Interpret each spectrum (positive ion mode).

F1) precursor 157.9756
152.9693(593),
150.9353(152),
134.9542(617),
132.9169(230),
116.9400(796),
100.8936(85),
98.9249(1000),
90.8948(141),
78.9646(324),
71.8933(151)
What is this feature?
Likely inorganic or metal-containing ion. It comes off at 2.2 min.

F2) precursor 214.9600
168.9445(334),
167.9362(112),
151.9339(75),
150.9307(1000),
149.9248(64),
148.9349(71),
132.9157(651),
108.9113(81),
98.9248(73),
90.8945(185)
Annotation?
Likely inorganic or metal-containing ion. It comes off at 2.2 min.

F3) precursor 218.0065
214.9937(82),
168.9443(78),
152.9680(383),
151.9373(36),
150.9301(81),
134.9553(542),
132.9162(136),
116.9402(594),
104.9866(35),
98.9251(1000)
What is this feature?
Likely inorganic or metal-containing ion. This scan alone may not settle the call. It comes off at 2.2 min.

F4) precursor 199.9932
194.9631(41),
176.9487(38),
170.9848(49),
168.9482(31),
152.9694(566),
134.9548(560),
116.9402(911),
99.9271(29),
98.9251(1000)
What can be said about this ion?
Likely inorganic or metal-containing ion. It comes off at 2.2 min.

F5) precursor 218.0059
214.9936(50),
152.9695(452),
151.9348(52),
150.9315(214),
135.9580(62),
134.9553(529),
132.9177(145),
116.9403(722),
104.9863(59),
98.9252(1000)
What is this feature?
Likely inorganic or metal-containing ion. This scan alone may not settle the call. It comes off at 2.2 min.

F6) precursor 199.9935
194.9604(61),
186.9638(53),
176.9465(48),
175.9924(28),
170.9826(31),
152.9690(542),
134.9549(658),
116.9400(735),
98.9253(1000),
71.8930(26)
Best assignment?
Likely inorganic or metal-containing ion. It comes off at 2.3 min.

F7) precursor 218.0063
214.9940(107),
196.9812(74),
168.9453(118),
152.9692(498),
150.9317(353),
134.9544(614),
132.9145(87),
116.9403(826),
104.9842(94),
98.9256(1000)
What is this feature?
Likely inorganic or metal-containing ion. This scan alone may not settle the call. It comes off at 2.3 min.

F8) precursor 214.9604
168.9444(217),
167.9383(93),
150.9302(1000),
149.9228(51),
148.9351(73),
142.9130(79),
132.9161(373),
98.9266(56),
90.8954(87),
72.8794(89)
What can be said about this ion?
Likely inorganic or metal-containing ion. It comes off at 2.3 min.

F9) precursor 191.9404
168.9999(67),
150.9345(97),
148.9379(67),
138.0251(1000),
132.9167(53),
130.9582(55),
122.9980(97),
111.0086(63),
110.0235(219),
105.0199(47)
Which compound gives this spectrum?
No formula scored well. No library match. It comes off at 2.4 min.

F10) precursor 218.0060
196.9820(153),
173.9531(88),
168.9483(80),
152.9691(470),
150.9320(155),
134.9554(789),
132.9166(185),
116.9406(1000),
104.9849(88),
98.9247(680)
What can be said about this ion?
Likely inorganic or metal-containing ion. This scan alone may not settle the call. It comes off at 2.9 min.

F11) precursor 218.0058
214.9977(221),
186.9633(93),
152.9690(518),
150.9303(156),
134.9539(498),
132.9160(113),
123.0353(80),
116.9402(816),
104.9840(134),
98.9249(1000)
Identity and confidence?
Likely inorganic or metal-containing ion. This scan alone may not settle the call. It comes off at 2.9 min.

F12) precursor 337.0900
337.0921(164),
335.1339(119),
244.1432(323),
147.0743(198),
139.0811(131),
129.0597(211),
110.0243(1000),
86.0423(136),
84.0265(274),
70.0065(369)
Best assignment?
No formula scored well. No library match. It comes off at 2.9 min.

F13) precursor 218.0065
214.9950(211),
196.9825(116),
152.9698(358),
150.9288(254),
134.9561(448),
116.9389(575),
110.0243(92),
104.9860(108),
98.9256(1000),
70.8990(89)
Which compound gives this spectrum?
Likely inorganic or metal-containing ion. This scan alone may not settle the call. It comes off at 3.0 min.

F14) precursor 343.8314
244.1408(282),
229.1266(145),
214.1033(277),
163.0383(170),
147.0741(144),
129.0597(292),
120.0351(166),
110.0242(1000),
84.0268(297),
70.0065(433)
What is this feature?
No formula scored well. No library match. It comes off at 3.1 min.

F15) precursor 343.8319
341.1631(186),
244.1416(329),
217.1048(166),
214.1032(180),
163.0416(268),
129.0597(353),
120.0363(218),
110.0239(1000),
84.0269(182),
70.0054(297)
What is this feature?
No formula scored well. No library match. It comes off at 3.2 min.

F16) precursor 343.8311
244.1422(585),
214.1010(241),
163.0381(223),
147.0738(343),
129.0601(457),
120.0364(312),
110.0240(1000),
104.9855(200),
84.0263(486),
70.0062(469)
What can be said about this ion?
No formula scored well. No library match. It comes off at 3.2 min.

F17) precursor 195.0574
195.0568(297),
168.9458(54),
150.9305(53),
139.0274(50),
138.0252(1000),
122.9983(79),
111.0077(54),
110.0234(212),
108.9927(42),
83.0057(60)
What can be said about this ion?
No formula scored well. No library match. It comes off at 3.3 min.

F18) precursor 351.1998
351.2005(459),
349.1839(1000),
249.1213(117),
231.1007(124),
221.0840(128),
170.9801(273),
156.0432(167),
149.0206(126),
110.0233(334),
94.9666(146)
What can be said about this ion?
No formula scored well. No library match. It comes off at 3.4 min.

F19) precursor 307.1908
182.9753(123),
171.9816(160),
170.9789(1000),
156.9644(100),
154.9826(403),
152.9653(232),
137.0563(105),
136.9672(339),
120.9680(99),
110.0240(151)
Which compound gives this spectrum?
No formula scored well. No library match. It comes off at 3.5 min.

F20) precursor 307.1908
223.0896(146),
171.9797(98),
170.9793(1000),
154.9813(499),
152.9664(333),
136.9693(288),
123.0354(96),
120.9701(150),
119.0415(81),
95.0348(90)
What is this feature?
No formula scored well. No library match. It comes off at 3.6 min.

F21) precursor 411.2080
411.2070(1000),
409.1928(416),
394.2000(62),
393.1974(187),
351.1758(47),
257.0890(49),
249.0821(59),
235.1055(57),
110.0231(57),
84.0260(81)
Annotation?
Precursor loses H2O to 393.1974. No formula scored well. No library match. It comes off at 3.6 min.

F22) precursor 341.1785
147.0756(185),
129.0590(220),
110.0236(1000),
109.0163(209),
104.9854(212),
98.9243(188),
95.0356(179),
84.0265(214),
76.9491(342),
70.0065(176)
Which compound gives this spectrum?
No formula scored well. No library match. It comes off at 3.8 min.

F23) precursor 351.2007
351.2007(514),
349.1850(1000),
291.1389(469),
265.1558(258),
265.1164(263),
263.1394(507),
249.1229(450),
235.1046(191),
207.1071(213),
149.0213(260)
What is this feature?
No formula scored well. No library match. It comes off at 3.9 min.

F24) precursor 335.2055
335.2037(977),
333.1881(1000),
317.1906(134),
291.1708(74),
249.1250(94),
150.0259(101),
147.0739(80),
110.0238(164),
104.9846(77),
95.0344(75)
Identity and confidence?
No formula scored well. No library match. It comes off at 4.0 min.

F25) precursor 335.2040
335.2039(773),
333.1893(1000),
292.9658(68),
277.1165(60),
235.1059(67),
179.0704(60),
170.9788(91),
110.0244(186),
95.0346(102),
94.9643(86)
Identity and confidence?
No formula scored well. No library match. It comes off at 4.0 min.

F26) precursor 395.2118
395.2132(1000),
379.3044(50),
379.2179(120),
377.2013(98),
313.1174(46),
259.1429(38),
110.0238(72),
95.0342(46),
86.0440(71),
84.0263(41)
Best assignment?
Precursor loses H2O to 377.2013. No formula scored well. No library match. It comes off at 4.0 min.

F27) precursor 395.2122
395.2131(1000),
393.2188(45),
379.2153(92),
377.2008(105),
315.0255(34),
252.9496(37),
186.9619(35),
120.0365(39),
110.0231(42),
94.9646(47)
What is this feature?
Precursor loses H2O to 377.2008. No formula scored well. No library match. It comes off at 4.1 min.

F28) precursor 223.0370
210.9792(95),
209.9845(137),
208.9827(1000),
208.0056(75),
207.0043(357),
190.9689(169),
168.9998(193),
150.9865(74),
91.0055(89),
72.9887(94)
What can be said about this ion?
Likely inorganic or metal-containing ion. It comes off at 4.1 min.

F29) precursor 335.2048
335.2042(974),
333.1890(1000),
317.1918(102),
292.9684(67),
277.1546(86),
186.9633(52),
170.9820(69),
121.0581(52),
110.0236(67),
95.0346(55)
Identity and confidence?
Precursor loses H2O to 317.1918. No formula scored well. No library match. It comes off at 4.1 min.

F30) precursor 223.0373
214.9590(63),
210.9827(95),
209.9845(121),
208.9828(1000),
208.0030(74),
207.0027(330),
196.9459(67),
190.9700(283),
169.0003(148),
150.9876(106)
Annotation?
Likely inorganic or metal-containing ion. It comes off at 4.1 min.

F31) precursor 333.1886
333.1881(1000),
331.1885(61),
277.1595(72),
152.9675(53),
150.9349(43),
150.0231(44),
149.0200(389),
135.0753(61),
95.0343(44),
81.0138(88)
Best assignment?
No formula scored well. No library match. It comes off at 4.1 min.

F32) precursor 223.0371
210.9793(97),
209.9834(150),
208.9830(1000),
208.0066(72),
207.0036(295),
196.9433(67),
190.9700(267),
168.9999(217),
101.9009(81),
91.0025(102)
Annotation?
Likely inorganic or metal-containing ion. It comes off at 4.1 min.

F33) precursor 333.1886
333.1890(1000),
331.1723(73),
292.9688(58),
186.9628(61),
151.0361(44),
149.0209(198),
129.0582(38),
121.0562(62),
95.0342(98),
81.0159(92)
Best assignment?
No formula scored well. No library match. It comes off at 4.3 min.

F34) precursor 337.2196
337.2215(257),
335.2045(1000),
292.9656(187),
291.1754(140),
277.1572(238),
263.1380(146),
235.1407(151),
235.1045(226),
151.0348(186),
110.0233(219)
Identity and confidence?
Precursor loses C2H6O to 291.1754. No formula scored well. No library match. It comes off at 4.3 min.

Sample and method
Mass spectrometer: impact HD
Study design: Human gut bacteria were grown anaerobically in diluted BHI supplemented with coffee extract or a chemical mixture to study microbial biotransformation. Cultures of four species are compared with uninoculated medium controls and unsupplemented cultures.
Run type: blank
Title: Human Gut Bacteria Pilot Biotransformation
